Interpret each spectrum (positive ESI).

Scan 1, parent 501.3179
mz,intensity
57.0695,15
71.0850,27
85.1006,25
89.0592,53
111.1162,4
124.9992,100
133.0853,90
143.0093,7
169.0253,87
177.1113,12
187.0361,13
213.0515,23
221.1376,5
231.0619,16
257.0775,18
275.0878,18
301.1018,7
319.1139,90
[M+H]+ of C23H49O9P; a weak lead is CCCCCCCCCCCCCOCCOCCOCCOCCOCCOP(=O)(O)O or something close to it. (p = 0.51). RT = 565 s.
Chance of each structure for C23H49O9P [M+H]+: CCCCCCCCCCCCCOCCOCCOCCOCCOCCOP(=O)(O)O, p=21%; none of these, p=79%
Assigned peaks: 319.1139 C10H24O9P+; 275.0878 C8H20O8P+; 257.0775 C8H18O7P+; 231.0619 C6H16O7P+; 221.1376 C10H21O5+; 213.0515 C6H14O6P+; 187.0361 C4H12O6P+; 177.1113 C8H17O4+; 169.0253 C4H10O5P+; 143.0093 C2H8O5P+; 124.9992 C2H6O4P+; 111.1162 C8H15+; 89.0592 C4H9O2+; 85.1006 C6H13+; 71.0850 C5H11+; 57.0695 C4H9+

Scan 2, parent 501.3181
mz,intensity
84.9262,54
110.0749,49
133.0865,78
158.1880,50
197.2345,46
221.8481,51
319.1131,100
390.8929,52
Composition C23H50O9P+; not identified further. A better scan would help confirm this. RT = 566 s

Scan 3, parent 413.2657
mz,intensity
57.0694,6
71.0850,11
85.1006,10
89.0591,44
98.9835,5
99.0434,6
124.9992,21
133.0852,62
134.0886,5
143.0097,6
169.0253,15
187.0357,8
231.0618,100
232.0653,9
[M+H]+ of C19H41O7P; a weak lead is 2-[2-(2-tridecoxyethoxy)ethoxy]ethyl dihydrogen phosphate, CCCCCCCCCCCCCOCCOCCOCCOP(=O)(O)O or something close to it. Class: Organic phosphoric acids and derivatives. (p = 0.51). RT = 568 s.
Chance of each structure for C19H41O7P [M+H]+: 2-[2-(2-tridecoxyethoxy)ethoxy]ethyl dihydrogen phosphate, CCCCCCCCCCCCCOCCOCCOCCOP(=O)(O)O, p=37%; CC(C)CCCCCCCCCCOCCOCCOCCOP(=O)(O)O, p=23%; CCCCCCCCCCCCCOP(=O)(O)OCCOCCOCCO, p=3%; none of these, p=37%
Assigned peaks: 231.0618 C6H16O7P+; 187.0357 C4H12O6P+; 169.0253 C4H10O5P+; 143.0097 C2H8O5P+; 124.9992 C2H6O4P+; 99.0434 C5H7O2+; 98.9835 H4O4P+; 89.0591 C4H9O2+; 85.1006 C6H13+; 71.0850 C5H11+; 57.0694 C4H9+

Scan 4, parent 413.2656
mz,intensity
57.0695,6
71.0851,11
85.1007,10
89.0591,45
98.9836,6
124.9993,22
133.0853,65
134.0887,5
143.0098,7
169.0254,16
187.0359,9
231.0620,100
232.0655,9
[M+H]+ of C19H41O7P; a weak lead is 2-[2-(2-tridecoxyethoxy)ethoxy]ethyl dihydrogen phosphate, CCCCCCCCCCCCCOCCOCCOCCOP(=O)(O)O or something close to it. Class: Organic phosphoric acids and derivatives. (p = 0.51). RT = 569 s.
Chance of each structure for C19H41O7P [M+H]+: 2-[2-(2-tridecoxyethoxy)ethoxy]ethyl dihydrogen phosphate, CCCCCCCCCCCCCOCCOCCOCCOP(=O)(O)O, p=37%; CC(C)CCCCCCCCCCOCCOCCOCCOP(=O)(O)O, p=23%; CCCCCCCCCCCCCOP(=O)(O)OCCOCCOCCO, p=3%; none of these, p=37%
Assigned peaks: 231.0620 C6H16O7P+; 187.0359 C4H12O6P+; 169.0254 C4H10O5P+; 143.0098 C2H8O5P+; 124.9993 C2H6O4P+; 98.9836 H4O4P+; 89.0591 C4H9O2+; 85.1007 C6H13+; 71.0851 C5H11+; 57.0695 C4H9+

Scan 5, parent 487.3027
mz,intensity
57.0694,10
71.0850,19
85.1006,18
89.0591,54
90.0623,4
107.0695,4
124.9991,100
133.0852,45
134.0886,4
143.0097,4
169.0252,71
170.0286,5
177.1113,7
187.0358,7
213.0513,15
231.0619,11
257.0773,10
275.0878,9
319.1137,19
[M+H]+ of C22H47O9P; a weak lead is CCCCCCCCCCCCOCCOCCOCCOCCOCCOP(=O)(O)O or something close to it. Class: Organic phosphoric acids and derivatives. (p = 0.66). RT = 573 s.
Chance of each structure for C22H47O9P [M+H]+: CCCCCCCCCCCCOCCOCCOCCOCCOCCOP(=O)(O)O, p=66%; none of these, p=34%
Assigned peaks: 319.1137 C10H24O9P+; 275.0878 C8H20O8P+; 257.0773 C8H18O7P+; 231.0619 C6H16O7P+; 213.0513 C6H14O6P+; 187.0358 C4H12O6P+; 177.1113 C8H17O4+; 169.0252 C4H10O5P+; 143.0097 C2H8O5P+; 124.9991 C2H6O4P+; 107.0695 C4H11O3+; 89.0591 C4H9O2+; 85.1006 C6H13+; 71.0850 C5H11+; 57.0694 C4H9+

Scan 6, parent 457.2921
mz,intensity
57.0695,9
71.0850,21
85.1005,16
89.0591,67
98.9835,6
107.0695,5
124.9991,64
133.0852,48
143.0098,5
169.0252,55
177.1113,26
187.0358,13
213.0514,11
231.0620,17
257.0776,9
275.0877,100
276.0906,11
[M+H]+ of C21H45O8P; a weak lead is CCCCCCCCCCCCCOCCOCCOCCOCCOP(=O)(O)O or something close to it. (p = 0.51). RT = 573 s.
Chance of each structure for C21H45O8P [M+H]+: CCCCCCCCCCCCCOCCOCCOCCOCCOP(=O)(O)O, p=32%; CC(C)CCCCCCCCCCOCCOCCOCCOCCOP(=O)(O)O (in silico), p=3%; none of these, p=65%
Assigned peaks: 275.0877 C8H20O8P+; 257.0776 C8H18O7P+; 231.0620 C6H16O7P+; 213.0514 C6H14O6P+; 187.0358 C4H12O6P+; 177.1113 C8H17O4+; 169.0252 C4H10O5P+; 143.0098 C2H8O5P+; 124.9991 C2H6O4P+; 107.0695 C4H11O3+; 98.9835 H4O4P+; 89.0591 C4H9O2+; 85.1005 C6H13+; 71.0850 C5H11+; 57.0695 C4H9+

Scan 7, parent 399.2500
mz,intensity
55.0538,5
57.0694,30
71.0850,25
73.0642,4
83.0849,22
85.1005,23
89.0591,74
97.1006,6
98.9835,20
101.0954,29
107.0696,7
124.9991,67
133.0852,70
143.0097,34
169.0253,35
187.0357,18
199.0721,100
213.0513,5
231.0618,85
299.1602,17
Likely Tri(butoxyethyl)phosphate, CCCCOCCOP(=O)(OCCOCCCC)OCCOCCCC (C18H39O7P, [M+H]+). Class: Organic phosphoric acids and derivatives. (p = 0.72). RT = 575 s.
Chance of each structure for C18H39O7P [M+H]+: Tri(butoxyethyl)phosphate, CCCCOCCOP(=O)(OCCOCCCC)OCCOCCCC, p=72%; 2-[2-(2-dodecoxyethoxy)ethoxy]ethyl dihydrogen phosphate, CCCCCCCCCCCCOCCOCCOCCOP(=O)(O)O, p=16%; none of these, p=12%
Assigned peaks: 299.1602 C12H28O6P+; 231.0618 C6H16O7P+; 213.0513 C6H14O6P+; 199.0721 C6H16O5P+; 187.0357 C4H12O6P+; 169.0253 C4H10O5P+; 143.0097 C2H8O5P+; 124.9991 C2H6O4P+; 107.0696 C4H11O3+; 101.0954 C6H13O+; 98.9835 H4O4P+; 97.1006 C7H13+; 89.0591 C4H9O2+; 85.1005 C6H13+; 83.0849 C6H11+; 73.0642 C4H9O+; 71.0850 C5H11+; 57.0694 C4H9+; 55.0538 C4H7+

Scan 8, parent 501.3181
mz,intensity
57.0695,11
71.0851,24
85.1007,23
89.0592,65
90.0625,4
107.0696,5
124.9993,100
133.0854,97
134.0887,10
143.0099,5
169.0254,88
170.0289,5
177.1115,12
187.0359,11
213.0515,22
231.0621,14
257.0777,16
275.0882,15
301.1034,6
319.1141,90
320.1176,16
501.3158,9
[M+H]+ of C23H49O9P; a weak lead is CCCCCCCCCCCCCOCCOCCOCCOCCOCCOP(=O)(O)O or something close to it. (p = 0.51). RT = 578 s.
Chance of each structure for C23H49O9P [M+H]+: CCCCCCCCCCCCCOCCOCCOCCOCCOCCOP(=O)(O)O, p=21%; none of these, p=79%
Assigned peaks: 501.3158 C23H50O9P+ (precursor); 319.1141 C10H24O9P+; 301.1034 C10H22O8P+; 275.0882 C8H20O8P+; 257.0777 C8H18O7P+; 231.0621 C6H16O7P+; 213.0515 C6H14O6P+; 187.0359 C4H12O6P+; 177.1115 C8H17O4+; 169.0254 C4H10O5P+; 143.0099 C2H8O5P+; 124.9993 C2H6O4P+; 107.0696 C4H11O3+; 89.0592 C4H9O2+; 85.1007 C6H13+; 71.0851 C5H11+; 57.0695 C4H9+

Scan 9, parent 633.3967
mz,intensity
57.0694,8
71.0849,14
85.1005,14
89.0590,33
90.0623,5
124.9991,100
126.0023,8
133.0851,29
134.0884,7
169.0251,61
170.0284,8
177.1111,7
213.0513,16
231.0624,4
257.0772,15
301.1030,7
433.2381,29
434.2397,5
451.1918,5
Candidate ion formulas, none certain: C34H58NaO9+ (score 0.53, explains 83%). The first would be C34H58O9 as [M+Na]+. Assuming C34H58NaO9+: main product ions: 451.1918 C21H32NaO9+, 433.2381 C19H38NaO9+, 301.1030 C15H18NaO5+, 257.0772 C13H14NaO4+, 231.0624 C11H12NaO4+, 213.0513 C11H10NaO3+, 169.0251 C9H6NaO2+, 85.1005 C6H13+, 71.0849 C5H11+, 57.0694 C4H9+. RT = 591 s

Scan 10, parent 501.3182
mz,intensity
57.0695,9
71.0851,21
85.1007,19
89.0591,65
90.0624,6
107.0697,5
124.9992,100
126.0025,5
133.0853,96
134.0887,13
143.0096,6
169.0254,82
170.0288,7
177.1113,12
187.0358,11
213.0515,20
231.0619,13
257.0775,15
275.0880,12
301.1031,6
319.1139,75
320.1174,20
[M+H]+ of C23H49O9P; a weak lead is CCCCCCCCCCCCCOCCOCCOCCOCCOCCOP(=O)(O)O or something close to it. Class: Organic phosphoric acids and derivatives. (p = 0.51). RT = 591 s.
Chance of each structure for C23H49O9P [M+H]+: CCCCCCCCCCCCCOCCOCCOCCOCCOCCOP(=O)(O)O, p=21%; none of these, p=79%
Assigned peaks: 319.1139 C10H24O9P+; 301.1031 C10H22O8P+; 275.0880 C8H20O8P+; 257.0775 C8H18O7P+; 231.0619 C6H16O7P+; 213.0515 C6H14O6P+; 187.0358 C4H12O6P+; 177.1113 C8H17O4+; 169.0254 C4H10O5P+; 143.0096 C2H8O5P+; 124.9992 C2H6O4P+; 107.0697 C4H11O3+; 89.0591 C4H9O2+; 85.1007 C6H13+; 71.0851 C5H11+; 57.0695 C4H9+

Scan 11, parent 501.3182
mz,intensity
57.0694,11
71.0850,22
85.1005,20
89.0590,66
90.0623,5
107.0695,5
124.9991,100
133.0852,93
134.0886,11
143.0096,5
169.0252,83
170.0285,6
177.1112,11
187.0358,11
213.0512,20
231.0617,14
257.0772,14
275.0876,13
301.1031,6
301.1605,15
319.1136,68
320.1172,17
[M+H]+ of C23H49O9P; a weak lead is CCCCCCCCCCCCCOCCOCCOCCOCCOCCOP(=O)(O)O or something close to it. Class: Organic phosphoric acids and derivatives. (p = 0.51). RT = 593 s.
Chance of each structure for C23H49O9P [M+H]+: CCCCCCCCCCCCCOCCOCCOCCOCCOCCOP(=O)(O)O, p=21%; none of these, p=79%
Assigned peaks: 319.1136 C10H24O9P+; 301.1031 C10H22O8P+; 275.0876 C8H20O8P+; 257.0772 C8H18O7P+; 231.0617 C6H16O7P+; 213.0512 C6H14O6P+; 187.0358 C4H12O6P+; 177.1112 C8H17O4+; 169.0252 C4H10O5P+; 143.0096 C2H8O5P+; 124.9991 C2H6O4P+; 107.0695 C4H11O3+; 89.0590 C4H9O2+; 85.1005 C6H13+; 71.0850 C5H11+; 57.0694 C4H9+

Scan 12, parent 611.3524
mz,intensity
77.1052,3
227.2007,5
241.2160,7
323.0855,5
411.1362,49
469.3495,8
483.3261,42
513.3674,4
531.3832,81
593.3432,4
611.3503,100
Best ion formula, uncertain: C27H57NaO11P+. (p = 0.60). RT = 594 s.
Chance of each structure for C27H57O11P [M+Na]+: CCCCCCCCCCCCCOCCOCCOCCOCCOCCOCCOCCOP(=O)(O)O (in silico), p=14%; none of these, p=86%
Assigned peaks: 611.3503 C27H57NaO11P+ (precursor); 531.3832 C27H56NaO8+; 411.1362 C14H29NaO10P+; 323.0855 C10H21NaO8P+

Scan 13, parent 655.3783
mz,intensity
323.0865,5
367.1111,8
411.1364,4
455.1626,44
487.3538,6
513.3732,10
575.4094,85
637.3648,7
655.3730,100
Candidate ion formulas, none certain: C29H61NaO12P+ (score 0.56, explains 91%). The first would be C29H61O12P as [M+Na]+. Assuming C29H61NaO12P+: fragments: 637.3648 C29H59NaO11P+, 575.4094 C29H60NaO9+, 513.3732 C27H54NaO7+, 487.3538 C27H52O5P+, 455.1626 C16H33NaO11P+, 411.1364 C14H29NaO10P+, 367.1111 C12H25NaO9P+. Precursor loses HPO3 to 575.4094. RT = 597 s

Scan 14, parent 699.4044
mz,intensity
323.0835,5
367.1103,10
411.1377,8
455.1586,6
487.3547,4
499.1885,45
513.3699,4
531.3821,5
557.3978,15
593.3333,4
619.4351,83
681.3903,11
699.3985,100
[M+Na]+ of C31H65O13P; a weak lead is CCCCCCCCCCCCCOCCOCCOCCOCCOCCOCCOCCOCCOCCOP(=O)(O)O or something close to it. (p = 0.54). RT = 597 s.
Chance of each structure for C31H65O13P [M+Na]+: CCCCCCCCCCCCCOCCOCCOCCOCCOCCOCCOCCOCCOCCOP(=O)(O)O, p=54%; none of these, p=46%
Assigned peaks: 699.3985 C31H65NaO13P+ (precursor); 681.3903 C31H63NaO12P+; 619.4351 C31H64NaO10+; 557.3978 C29H58NaO8+; 531.3821 C27H56NaO8+; 499.1885 C18H37NaO12P+; 411.1377 C14H29NaO10P+

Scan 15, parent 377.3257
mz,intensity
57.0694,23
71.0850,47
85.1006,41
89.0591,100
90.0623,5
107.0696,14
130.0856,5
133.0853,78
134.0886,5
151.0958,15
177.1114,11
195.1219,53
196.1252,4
[M+H]+ of C21H44O5; a weak lead is 2-[2-[2-(2-tridecoxyethoxy)ethoxy]ethoxy]ethanol, CCCCCCCCCCCCCOCCOCCOCCOCCO or something close to it. Class: Organooxygen compounds. (p = 0.58). RT = 612 s.
Chance of each structure for C21H44O5 [M+H]+: 2-[2-[2-(2-tridecoxyethoxy)ethoxy]ethoxy]ethanol, CCCCCCCCCCCCCOCCOCCOCCOCCO, p=58%; none of these, p=42%
Assigned peaks: 195.1219 C8H19O5+; 151.0958 C6H15O4+; 107.0696 C4H11O3+; 85.1006 C6H13+; 71.0850 C5H11+; 57.0694 C4H9+

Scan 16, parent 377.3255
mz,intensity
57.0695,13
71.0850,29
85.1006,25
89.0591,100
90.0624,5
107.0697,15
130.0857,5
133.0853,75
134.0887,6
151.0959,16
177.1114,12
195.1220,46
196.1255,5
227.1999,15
[M+H]+ of C21H44O5; a weak lead is 2-[2-[2-(2-tridecoxyethoxy)ethoxy]ethoxy]ethanol, CCCCCCCCCCCCCOCCOCCOCCOCCO or something close to it. (p = 0.58). RT = 616 s.
Chance of each structure for C21H44O5 [M+H]+: 2-[2-[2-(2-tridecoxyethoxy)ethoxy]ethoxy]ethanol, CCCCCCCCCCCCCOCCOCCOCCOCCO, p=58%; none of these, p=42%
Assigned peaks: 195.1220 C8H19O5+; 151.0959 C6H15O4+; 107.0697 C4H11O3+; 85.1006 C6H13+; 71.0850 C5H11+; 57.0695 C4H9+

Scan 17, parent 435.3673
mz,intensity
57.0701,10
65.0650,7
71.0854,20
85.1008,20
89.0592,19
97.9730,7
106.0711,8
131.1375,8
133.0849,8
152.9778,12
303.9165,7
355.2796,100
Composition C24H51O6+; not identified further. A better scan would help confirm this. RT = 620 s

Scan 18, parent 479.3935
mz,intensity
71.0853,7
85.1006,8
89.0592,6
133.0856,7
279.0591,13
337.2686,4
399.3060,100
Composition C26H55O7+; not identified further. A better scan would help confirm this. RT = 622 s

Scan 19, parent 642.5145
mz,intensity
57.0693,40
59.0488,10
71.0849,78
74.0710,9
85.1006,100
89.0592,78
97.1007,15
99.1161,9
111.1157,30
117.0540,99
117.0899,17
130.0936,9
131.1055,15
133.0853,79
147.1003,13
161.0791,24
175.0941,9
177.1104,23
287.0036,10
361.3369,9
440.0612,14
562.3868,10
[M+NH4]+ of C33H68O10; a weak lead is CCCCCCCCCCCCCCCOCCOCCOCCOCCOCCOCCOCCOCCOCCO or something close to it. Class: Organooxygen compounds. (p = 0.52). RT = 625 s.
Chance of each structure for C33H68O10 [M+NH4]+: CCCCCCCCCCCCCCCOCCOCCOCCOCCOCCOCCOCCOCCOCCO, p=23%; CCCCCCCCCCCCCOCC(C)OCC(C)OCCOCCOCCOCCOCCOCCOCCO, p=9%; CCCCCCCCCCCCOCC(C)OCC(C)OCC(C)OCCOCCOCCOCCOCCOCCO, p=7%; CCCCCCCCCCCCCCOCC(C)OCCOCCOCCOCCOCCOCCOCCOCCO (in silico), p=3%; none of these, p=58%
Assigned peaks: 177.1104 C8H17O4+; 161.0791 C7H13O4+; 147.1003 C7H15O3+; 131.1055 C7H15O2+; 117.0899 C6H13O2+; 117.0540 C5H9O3+; 111.1157 C8H15+; 99.1161 C7H15+; 97.1007 C7H13+; 89.0592 C4H9O2+; 85.1006 C6H13+; 71.0849 C5H11+; 59.0488 C3H7O+; 57.0693 C4H9+

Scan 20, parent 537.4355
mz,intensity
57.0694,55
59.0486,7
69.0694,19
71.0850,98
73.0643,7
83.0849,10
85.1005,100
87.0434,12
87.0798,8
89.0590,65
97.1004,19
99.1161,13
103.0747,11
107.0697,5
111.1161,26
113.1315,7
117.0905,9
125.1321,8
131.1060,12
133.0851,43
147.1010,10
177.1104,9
Likely formula C29H60O8 ([M+H]+, ion C29H61O8+). Class: Organooxygen compounds. (p = 0.93). RT = 628 s.
Chance of each structure for C29H60O8 [M+H]+: CCCCCCCCCCCCOCC(C)OCC(C)OCC(C)OCCOCCOCCOCCO, p=23%; CCCCCCCCCCCCCOCC(C)OCC(C)OCCOCCOCCOCCOCCO, p=9%; CCCCCCCCCCCCCCCOCCOCCOCCOCCOCCOCCOCCO, p=3%; none of these, p=65%
Assigned peaks: 147.1010 C7H15O3+; 131.1060 C7H15O2+; 125.1321 C9H17+; 117.0905 C6H13O2+; 113.1315 C8H17+; 111.1161 C8H15+; 107.0697 C4H11O3+; 103.0747 C5H11O2+; 99.1161 C7H15+; 97.1004 C7H13+; 87.0798 C5H11O+; 87.0434 C4H7O2+; 85.1005 C6H13+; 83.0849 C6H11+; 73.0643 C4H9O+; 71.0850 C5H11+; 69.0694 C5H9+; 59.0486 C3H7O+; 57.0694 C4H9+

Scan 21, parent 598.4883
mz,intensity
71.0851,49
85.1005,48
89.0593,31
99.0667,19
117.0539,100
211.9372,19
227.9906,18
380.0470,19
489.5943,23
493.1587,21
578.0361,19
Best ion formula, uncertain: C31H68NO9+. (p = 0.63). RT = 628 s.
Chance of each structure for C31H64O9 [M+NH4]+: CCCCCCCCCCCCCCCOCCOCCOCCOCCOCCOCCOCCOCCO, p=20%; CCCCCCCCCCOCCOCCOCCOCCOCCOCCOCCOCCOCC(C)CC, p=4%; none of these, p=76%
Assigned peaks: 117.0539 C5H9O3+; 85.1005 C6H13+; 71.0851 C5H11+

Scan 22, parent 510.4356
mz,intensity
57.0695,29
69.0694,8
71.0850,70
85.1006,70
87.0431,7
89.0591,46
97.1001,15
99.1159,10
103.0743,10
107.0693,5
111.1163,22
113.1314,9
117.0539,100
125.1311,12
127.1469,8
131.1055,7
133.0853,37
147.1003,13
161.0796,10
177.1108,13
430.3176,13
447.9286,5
[M+NH4]+ of C27H56O7; a weak lead is CCCCCCCCCCCCCCCOCCOCCOCCOCCOCCOCCO or something close to it. (p = 0.51). RT = 632 s.
Chance of each structure for C27H56O7 [M+NH4]+: CCCCCCCCCCCCCCCOCCOCCOCCOCCOCCOCCO, p=10%; CCCCCCCCCCCCCCOCCOCCOCCOCCOCCOCCOC (in silico), p=3%; CCCCCCCCCCCCCOCC(C)OCC(C)OCCOCCOCCOCCO, p=3%; none of these, p=84%
Assigned peaks: 161.0796 C7H13O4+; 147.1003 C7H15O3+; 131.1055 C7H15O2+; 127.1469 C9H19+; 125.1311 C9H17+; 117.0539 C5H9O3+; 113.1314 C8H17+; 111.1163 C8H15+; 107.0693 C4H11O3+; 103.0743 C5H11O2+; 99.1159 C7H15+; 97.1001 C7H13+; 87.0431 C4H7O2+; 85.1006 C6H13+; 71.0850 C5H11+; 69.0694 C5H9+; 57.0695 C4H9+

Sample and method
Source given for the study: environmental samples
Instrument: LTQ Orbitrap Elite
Material: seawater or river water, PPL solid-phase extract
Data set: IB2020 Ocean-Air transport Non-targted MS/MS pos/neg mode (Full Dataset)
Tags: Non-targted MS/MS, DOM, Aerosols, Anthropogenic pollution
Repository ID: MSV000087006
